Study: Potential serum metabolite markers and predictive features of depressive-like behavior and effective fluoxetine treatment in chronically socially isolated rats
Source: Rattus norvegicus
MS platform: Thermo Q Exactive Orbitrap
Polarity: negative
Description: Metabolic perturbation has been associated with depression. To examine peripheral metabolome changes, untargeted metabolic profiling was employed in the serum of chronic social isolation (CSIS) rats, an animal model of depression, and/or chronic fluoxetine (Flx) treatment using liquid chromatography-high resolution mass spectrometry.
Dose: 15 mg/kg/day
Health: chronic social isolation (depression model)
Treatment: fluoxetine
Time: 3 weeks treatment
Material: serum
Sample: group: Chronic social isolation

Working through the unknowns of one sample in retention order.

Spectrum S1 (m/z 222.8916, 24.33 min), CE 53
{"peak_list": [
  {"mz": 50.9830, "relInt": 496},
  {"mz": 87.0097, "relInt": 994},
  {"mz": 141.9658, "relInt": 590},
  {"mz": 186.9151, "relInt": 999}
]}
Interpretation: Likely inorganic or metal-containing ion. Estimated probability 0.65.

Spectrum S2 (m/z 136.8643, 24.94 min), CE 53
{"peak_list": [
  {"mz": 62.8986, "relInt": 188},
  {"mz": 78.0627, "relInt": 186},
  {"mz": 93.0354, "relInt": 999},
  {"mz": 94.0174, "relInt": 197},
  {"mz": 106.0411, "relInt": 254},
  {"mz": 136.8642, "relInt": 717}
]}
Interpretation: Unassigned.

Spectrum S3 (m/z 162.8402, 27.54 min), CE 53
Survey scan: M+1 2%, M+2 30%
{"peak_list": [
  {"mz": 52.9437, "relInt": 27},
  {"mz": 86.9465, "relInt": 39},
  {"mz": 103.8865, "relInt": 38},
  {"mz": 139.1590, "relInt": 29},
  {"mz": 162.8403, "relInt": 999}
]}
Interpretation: Likely inorganic or metal-containing ion. Estimated probability 0.65.
